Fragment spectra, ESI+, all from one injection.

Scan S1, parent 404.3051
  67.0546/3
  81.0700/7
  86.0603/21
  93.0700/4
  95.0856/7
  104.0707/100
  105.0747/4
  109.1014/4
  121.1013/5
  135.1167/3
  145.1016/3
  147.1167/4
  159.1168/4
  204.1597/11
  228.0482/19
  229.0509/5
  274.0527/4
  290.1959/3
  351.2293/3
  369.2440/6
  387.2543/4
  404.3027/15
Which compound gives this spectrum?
Fragments with one fitting formula: 104.0707 C4H10NO2+, 95.0856 C7H11+, 86.0603 C4H8NO+, 81.0700 C6H9+. Eluted at 214 s.

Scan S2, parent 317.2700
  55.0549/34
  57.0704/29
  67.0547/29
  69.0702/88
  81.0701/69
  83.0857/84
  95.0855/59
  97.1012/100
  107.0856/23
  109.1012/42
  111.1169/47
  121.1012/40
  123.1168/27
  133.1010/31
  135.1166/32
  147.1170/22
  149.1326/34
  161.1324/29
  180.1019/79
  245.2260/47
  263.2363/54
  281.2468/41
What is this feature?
[M+H]+ of C18H36O4; probably 9,10-Dihydroxystearic acid, CCCCCCCCC(O)C(O)CCCCCCCC(=O)O or a near isomer. Likely class: Fatty Acyls. Confidence 0.82. Eluted at 270 s.
Peaks: 281.2468 = C18H33O2+ (loss of 2 H2O); 263.2363 = C18H31O+ (loss of 3 H2O); 245.2260 = C18H29+ (loss of H8O4); 161.1324 = C12H17+; 149.1326 = C11H17+; 147.1170 = C11H15+; 135.1166 = C10H15+; 133.1010 = C10H13+; 123.1168 = C9H15+; 111.1169 = C8H15+; 109.1012 = C8H13+; 107.0856 = C8H11+; 97.1012 = C7H13+; 95.0855 = C7H11+; 83.0857 = C6H11+; 81.0701 = C6H9+; 69.0702 = C5H9+; 67.0547 = C5H7+; 57.0704 = C4H9+; 55.0549 = C4H7+

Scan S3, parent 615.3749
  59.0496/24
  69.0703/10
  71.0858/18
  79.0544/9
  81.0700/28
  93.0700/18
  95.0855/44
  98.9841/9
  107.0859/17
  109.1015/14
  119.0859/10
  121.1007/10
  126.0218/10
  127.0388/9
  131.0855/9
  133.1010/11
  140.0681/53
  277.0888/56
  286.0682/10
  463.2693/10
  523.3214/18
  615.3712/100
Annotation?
Fragments with one fitting formula: 133.1010 C10H13+, 131.0855 C10H11+, 119.0859 C9H11+, 109.1015 C8H13+, 107.0859 C8H11+, 95.0855 C7H11+, 93.0700 C7H9+, 81.0700 C6H9+, 79.0544 C6H7+, 71.0858 C5H11+, 69.0703 C5H9+, 59.0496 C3H7O+. Eluted at 303 s.

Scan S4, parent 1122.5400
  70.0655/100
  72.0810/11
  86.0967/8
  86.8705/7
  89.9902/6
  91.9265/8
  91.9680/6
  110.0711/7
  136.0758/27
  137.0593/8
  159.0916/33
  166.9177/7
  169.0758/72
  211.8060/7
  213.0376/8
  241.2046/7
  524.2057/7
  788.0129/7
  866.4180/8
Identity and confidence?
Fragments with one fitting formula: 159.0916 C10H11N2+, 86.0967 C5H12N+, 72.0810 C4H10N+, 70.0655 C4H8N+. Often a marker: 159.0916 (tryptophan immonium), 70.0655 (proline immonium); isomers are possible. Eluted at 220 s.

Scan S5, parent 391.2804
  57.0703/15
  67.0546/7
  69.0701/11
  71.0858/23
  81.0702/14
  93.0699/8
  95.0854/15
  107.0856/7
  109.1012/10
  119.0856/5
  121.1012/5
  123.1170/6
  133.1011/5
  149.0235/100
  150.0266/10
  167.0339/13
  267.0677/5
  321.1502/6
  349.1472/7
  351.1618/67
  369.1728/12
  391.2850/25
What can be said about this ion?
Fragments with one fitting formula: 133.1011 C10H13+, 123.1170 C9H15+, 119.0856 C9H11+, 109.1012 C8H13+, 107.0856 C8H11+, 95.0854 C7H11+, 93.0699 C7H9+, 81.0702 C6H9+, 71.0858 C5H11+, 69.0701 C5H9+, 67.0546 C5H7+, 57.0703 C4H9+. Eluted at 321 s.

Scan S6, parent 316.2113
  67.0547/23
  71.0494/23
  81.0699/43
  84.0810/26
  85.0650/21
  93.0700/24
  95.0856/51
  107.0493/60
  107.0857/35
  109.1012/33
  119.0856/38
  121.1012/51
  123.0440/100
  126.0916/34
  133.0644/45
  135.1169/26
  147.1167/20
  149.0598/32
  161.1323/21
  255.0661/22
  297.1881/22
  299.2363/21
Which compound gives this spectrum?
Fragments with one fitting formula: 161.1323 C12H17+, 147.1167 C11H15+, 135.1169 C10H15+, 119.0856 C9H11+, 109.1012 C8H13+, 107.0857 C8H11+, 95.0856 C7H11+, 93.0700 C7H9+, 84.0810 C5H10N+, 81.0699 C6H9+, 67.0547 C5H7+. Often a marker: 84.0810 (lysine or pipecolate immonium); isomers are possible. Eluted at 192 s.

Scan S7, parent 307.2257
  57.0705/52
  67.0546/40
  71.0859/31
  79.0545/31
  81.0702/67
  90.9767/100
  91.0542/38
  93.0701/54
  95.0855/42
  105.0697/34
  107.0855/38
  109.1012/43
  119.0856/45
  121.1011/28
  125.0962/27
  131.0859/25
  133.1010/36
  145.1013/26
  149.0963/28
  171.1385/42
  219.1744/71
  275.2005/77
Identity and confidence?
Composition C19H31O3+; not identified further. Confidence 1.00. Eluted at 328 s.
Peaks: 275.2005 = C18H27O2+ (loss of CH4O); 219.1744 = C15H23O+ (loss of C4H8O2); 171.1385 = C10H19O2+; 149.0963 = C10H13O+; 145.1013 = C11H13+; 133.1010 = C10H13+; 131.0859 = C10H11+; 125.0962 = C8H13O+; 119.0856 = C9H11+; 109.1012 = C8H13+; 107.0855 = C8H11+; 105.0697 = C8H9+; 95.0855 = C7H11+; 93.0701 = C7H9+; 91.0542 = C7H7+; 81.0702 = C6H9+; 79.0545 = C6H7+; 71.0859 = C5H11+; 67.0546 = C5H7+; 57.0705 = C4H9+

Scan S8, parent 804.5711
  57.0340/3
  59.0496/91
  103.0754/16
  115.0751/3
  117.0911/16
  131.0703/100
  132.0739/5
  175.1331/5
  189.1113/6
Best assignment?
Best ion formula, uncertain: C39H82NO15+. Confidence 0.69. Eluted at 308 s.
Peaks: 189.1113 = C9H17O4+; 175.1331 = C9H19O3+; 131.0703 = C6H11O3+; 117.0911 = C6H13O2+; 103.0754 = C5H11O2+; 59.0496 = C3H7O+
Structure candidates for C39H78O15 [M+NH4]+, most likely first: 0.11 CC(O)COC(C)COC(C)COC(C)COC(C)COC(C)COC(C)COC(C)COC(C)COC(C)COC(C)COC(C)COC(C)C(=O)O (in silico); 0.06 CC(O)COC(C)COC(C)COC(C)COC(C)COC(C)COC(C)COC(C)COC(C)COC(C)COC(C)COC(C)COCCC(=O)O; 0.83 none of these

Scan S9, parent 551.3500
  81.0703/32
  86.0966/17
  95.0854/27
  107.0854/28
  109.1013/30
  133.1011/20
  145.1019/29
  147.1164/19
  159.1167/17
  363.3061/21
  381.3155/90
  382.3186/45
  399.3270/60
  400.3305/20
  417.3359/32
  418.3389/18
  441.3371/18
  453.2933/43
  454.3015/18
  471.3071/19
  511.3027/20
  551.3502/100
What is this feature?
Fragments with one fitting formula: 159.1167 C12H15+, 147.1164 C11H15+, 145.1019 C11H13+, 133.1011 C10H13+, 109.1013 C8H13+, 107.0854 C8H11+, 95.0854 C7H11+, 86.0966 C5H12N+, 81.0703 C6H9+. Often a marker: 86.0966 (leucine or isoleucine immonium); isomers are possible. Candidate ion formulas, none certain: C30H51N2O5S+, score 0.10. Eluted at 227 s.

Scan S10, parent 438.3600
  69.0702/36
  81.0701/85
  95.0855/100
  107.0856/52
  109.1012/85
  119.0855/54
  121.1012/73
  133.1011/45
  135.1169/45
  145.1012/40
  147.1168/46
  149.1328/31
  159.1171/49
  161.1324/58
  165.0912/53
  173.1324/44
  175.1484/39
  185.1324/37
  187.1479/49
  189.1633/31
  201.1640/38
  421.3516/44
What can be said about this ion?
Likely formula C26H44O4 ([M+NH4]+, ion C26H48NO4+). Confidence 0.86. Eluted at 296 s.
Peaks: 201.1640 = C15H21+; 189.1633 = C14H21+; 187.1479 = C14H19+; 185.1324 = C14H17+; 175.1484 = C13H19+; 173.1324 = C13H17+; 165.0912 = C10H13O2+; 161.1324 = C12H17+; 159.1171 = C12H15+; 149.1328 = C11H17+; 147.1168 = C11H15+; 145.1012 = C11H13+; 135.1169 = C10H15+; 133.1011 = C10H13+; 119.0855 = C9H11+; 109.1012 = C8H13+; 107.0856 = C8H11+; 95.0855 = C7H11+; 81.0701 = C6H9+; 69.0702 = C5H9+

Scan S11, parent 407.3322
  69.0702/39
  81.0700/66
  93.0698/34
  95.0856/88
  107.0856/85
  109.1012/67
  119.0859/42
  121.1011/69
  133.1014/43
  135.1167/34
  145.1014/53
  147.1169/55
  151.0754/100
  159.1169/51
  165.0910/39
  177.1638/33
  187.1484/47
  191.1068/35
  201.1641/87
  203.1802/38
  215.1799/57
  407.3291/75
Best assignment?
Composition C29H43O+; not identified further. Confidence 0.97. Eluted at 323 s.
Peaks: 407.3291 = C29H43O+ precursor; 215.1799 = C16H23+; 203.1802 = C15H23+; 201.1641 = C15H21+; 187.1484 = C14H19+; 177.1638 = C13H21+; 159.1169 = C12H15+; 147.1169 = C11H15+; 145.1014 = C11H13+; 135.1167 = C10H15+; 133.1014 = C10H13+; 119.0859 = C9H11+; 109.1012 = C8H13+; 107.0856 = C8H11+; 95.0856 = C7H11+; 93.0698 = C7H9+; 81.0700 = C6H9+; 69.0702 = C5H9+

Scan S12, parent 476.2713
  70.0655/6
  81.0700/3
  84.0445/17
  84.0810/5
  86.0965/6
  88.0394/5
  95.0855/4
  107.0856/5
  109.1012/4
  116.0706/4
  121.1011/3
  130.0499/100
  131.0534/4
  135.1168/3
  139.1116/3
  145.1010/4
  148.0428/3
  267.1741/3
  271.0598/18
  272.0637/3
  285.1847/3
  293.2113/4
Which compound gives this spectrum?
Fragments with one fitting formula: 130.0499 C5H8NO3+, 86.0965 C5H12N+, 84.0445 C4H6NO+, 70.0655 C4H8N+. Often a marker: 84.0445 (glutamate or glutamine fragment); isomers are possible. Eluted at 189 s.

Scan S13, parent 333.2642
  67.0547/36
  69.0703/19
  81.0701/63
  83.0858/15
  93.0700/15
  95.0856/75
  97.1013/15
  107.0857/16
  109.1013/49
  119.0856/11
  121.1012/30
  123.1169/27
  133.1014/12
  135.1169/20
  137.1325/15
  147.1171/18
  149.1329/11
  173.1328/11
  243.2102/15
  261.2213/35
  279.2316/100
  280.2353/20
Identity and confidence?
Likely formula C18H36O5 ([M+H]+, ion C18H37O5+). Likely class: Fatty Acyls. This scan alone may not settle the call. Confidence 0.82. Eluted at 225 s.
Peaks: 279.2316 = C18H31O2+ (loss of 3 H2O); 261.2213 = C18H29O+ (loss of H8O4); 243.2102 = C18H27+ (loss of H10O5); 173.1328 = C13H17+; 149.1329 = C11H17+; 147.1171 = C11H15+; 137.1325 = C10H17+; 135.1169 = C10H15+; 133.1014 = C10H13+; 123.1169 = C9H15+; 119.0856 = C9H11+; 109.1013 = C8H13+; 107.0857 = C8H11+; 97.1013 = C7H13+; 95.0856 = C7H11+; 93.0700 = C7H9+; 83.0858 = C6H11+; 81.0701 = C6H9+; 69.0703 = C5H9+; 67.0547 = C5H7+

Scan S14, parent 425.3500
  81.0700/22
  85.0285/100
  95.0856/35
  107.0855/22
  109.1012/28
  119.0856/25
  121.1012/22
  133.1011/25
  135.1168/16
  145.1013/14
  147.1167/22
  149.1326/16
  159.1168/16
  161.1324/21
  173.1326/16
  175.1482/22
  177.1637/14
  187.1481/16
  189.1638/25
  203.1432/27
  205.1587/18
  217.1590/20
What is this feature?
Fragments with one fitting formula: 173.1326 C13H17+, 161.1324 C12H17+, 159.1168 C12H15+, 149.1326 C11H17+, 147.1167 C11H15+, 145.1013 C11H13+, 135.1168 C10H15+, 133.1011 C10H13+, 119.0856 C9H11+, 109.1012 C8H13+, 107.0855 C8H11+, 95.0856 C7H11+, 85.0285 C4H5O2+, 81.0700 C6H9+. Eluted at 324 s.

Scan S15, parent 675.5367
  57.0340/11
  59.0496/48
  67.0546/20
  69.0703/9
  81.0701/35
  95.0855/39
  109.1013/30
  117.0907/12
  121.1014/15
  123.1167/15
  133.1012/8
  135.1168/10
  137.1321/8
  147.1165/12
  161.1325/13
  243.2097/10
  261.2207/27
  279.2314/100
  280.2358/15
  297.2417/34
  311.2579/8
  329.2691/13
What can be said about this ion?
Fragments with one fitting formula: 161.1325 C12H17+, 147.1165 C11H15+, 137.1321 C10H17+, 135.1168 C10H15+, 133.1012 C10H13+, 123.1167 C9H15+, 109.1013 C8H13+, 95.0855 C7H11+, 81.0701 C6H9+, 69.0703 C5H9+, 67.0546 C5H7+, 59.0496 C3H7O+, 57.0340 C3H5O+. Candidate ion formulas, none certain: C38H75O9+, score 0.30; C45H71O4+, score 0.14. Eluted at 326 s.

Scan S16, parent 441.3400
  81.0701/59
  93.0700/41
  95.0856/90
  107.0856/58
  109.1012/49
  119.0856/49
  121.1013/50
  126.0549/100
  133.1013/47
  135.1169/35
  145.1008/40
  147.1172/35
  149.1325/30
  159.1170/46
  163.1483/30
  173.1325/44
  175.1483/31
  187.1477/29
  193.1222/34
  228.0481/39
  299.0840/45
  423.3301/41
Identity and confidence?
Precursor loses H2O to 423.3301. Fragments with one fitting formula: 173.1325 C13H17+, 163.1483 C12H19+, 159.1170 C12H15+, 149.1325 C11H17+, 147.1172 C11H15+, 145.1008 C11H13+, 135.1169 C10H15+, 133.1013 C10H13+, 119.0856 C9H11+, 109.1012 C8H13+, 107.0856 C8H11+, 95.0856 C7H11+, 93.0700 C7H9+, 81.0701 C6H9+. Eluted at 242 s.

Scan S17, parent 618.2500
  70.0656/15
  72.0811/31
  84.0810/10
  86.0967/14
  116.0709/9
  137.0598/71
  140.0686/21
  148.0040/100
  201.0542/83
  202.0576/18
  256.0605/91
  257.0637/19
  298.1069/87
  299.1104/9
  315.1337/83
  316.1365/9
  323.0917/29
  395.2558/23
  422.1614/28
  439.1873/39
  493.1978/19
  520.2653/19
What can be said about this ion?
Fragments with one fitting formula: 116.0709 C5H10NO2+, 86.0967 C5H12N+, 84.0810 C5H10N+, 72.0811 C4H10N+, 70.0656 C4H8N+. Often a marker: 70.0656 (proline immonium); isomers are possible. Eluted at 212 s.

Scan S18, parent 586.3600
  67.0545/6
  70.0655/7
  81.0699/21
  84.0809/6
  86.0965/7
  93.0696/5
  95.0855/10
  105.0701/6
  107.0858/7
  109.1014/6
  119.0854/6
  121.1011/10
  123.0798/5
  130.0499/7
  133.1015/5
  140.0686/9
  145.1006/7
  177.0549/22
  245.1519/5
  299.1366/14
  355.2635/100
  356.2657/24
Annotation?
Best ion formula, uncertain: C30H52NO10+. This scan alone may not settle the call. Much of the strong signal is not assigned to this ion. Eluted at 252 s.

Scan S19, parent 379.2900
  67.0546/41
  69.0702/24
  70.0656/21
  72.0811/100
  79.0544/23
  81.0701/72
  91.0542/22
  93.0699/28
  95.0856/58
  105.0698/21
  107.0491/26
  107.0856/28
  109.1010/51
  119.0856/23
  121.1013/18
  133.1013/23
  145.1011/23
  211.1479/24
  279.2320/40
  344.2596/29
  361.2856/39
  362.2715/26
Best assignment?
Fragments with one fitting formula: 145.1011 C11H13+, 133.1013 C10H13+, 119.0856 C9H11+, 109.1010 C8H13+, 107.0856 C8H11+, 105.0698 C8H9+, 95.0856 C7H11+, 93.0699 C7H9+, 91.0542 C7H7+, 81.0701 C6H9+, 79.0544 C6H7+, 72.0811 C4H10N+, 70.0656 C4H8N+, 69.0702 C5H9+, 67.0546 C5H7+. Often a marker: 91.0542 (benzyl or tropylium), 70.0656 (proline immonium); isomers are possible. Eluted at 232 s.

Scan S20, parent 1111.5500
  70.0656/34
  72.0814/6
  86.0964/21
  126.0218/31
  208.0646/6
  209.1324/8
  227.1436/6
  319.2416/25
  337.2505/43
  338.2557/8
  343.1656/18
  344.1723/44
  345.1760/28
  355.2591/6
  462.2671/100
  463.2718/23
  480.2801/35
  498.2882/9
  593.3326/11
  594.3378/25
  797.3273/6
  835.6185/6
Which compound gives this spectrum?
Fragments with one fitting formula: 86.0964 C5H12N+, 72.0814 C4H10N+, 70.0656 C4H8N+. Often a marker: 86.0964 (leucine or isoleucine immonium), 70.0656 (proline immonium); isomers are possible. Eluted at 193 s.

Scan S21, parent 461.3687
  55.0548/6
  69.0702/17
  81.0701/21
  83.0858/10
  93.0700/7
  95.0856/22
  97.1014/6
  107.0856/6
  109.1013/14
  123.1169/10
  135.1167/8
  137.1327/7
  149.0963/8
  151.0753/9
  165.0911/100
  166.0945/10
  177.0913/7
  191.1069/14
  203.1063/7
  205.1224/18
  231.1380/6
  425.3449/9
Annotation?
Fragments with one fitting formula: 137.1327 C10H17+, 135.1167 C10H15+, 123.1169 C9H15+, 109.1013 C8H13+, 107.0856 C8H11+, 97.1014 C7H13+, 95.0856 C7H11+, 93.0700 C7H9+, 83.0858 C6H11+, 81.0701 C6H9+, 69.0702 C5H9+, 55.0548 C4H7+. Candidate ion formulas, none certain: C23H49N4O5+, score 0.12. Eluted at 316 s.

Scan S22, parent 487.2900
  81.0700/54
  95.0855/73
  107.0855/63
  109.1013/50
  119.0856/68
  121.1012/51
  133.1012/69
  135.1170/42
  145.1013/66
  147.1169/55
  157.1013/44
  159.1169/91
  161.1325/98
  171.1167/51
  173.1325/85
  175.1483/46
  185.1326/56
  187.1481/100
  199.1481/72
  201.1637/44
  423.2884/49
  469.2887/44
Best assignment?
Fragments with one fitting formula: 173.1325 C13H17+, 171.1167 C13H15+, 161.1325 C12H17+, 159.1169 C12H15+, 157.1013 C12H13+, 147.1169 C11H15+, 145.1013 C11H13+, 135.1170 C10H15+, 133.1012 C10H13+, 119.0856 C9H11+, 109.1013 C8H13+, 107.0855 C8H11+, 95.0855 C7H11+, 81.0700 C6H9+. Candidate ion formulas, none certain: C25H43O9+, score 0.35. Eluted at 247 s.

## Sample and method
Organism: Mus musculus
MS platform: Q Exactive
Study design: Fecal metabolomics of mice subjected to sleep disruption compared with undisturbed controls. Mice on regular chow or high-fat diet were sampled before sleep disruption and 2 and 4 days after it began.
Preparation in this study: Fecal samples extracted and analysed by C18 reversed-phase UHPLC on a Thermo Q Exactive, positive-mode LC-MS/MS.
Strain: C57BL/6N
Method: C18 RP UHPLC, Q Exactive, positive mode
Latitude and longitude as deposited: 42.06 N, 87.67 W
Material: feces
Treatment: control (no sleep disruption)
Time: day 2 of sleep disruption
Medium: regular chow diet
Study: ONR MouseStudy
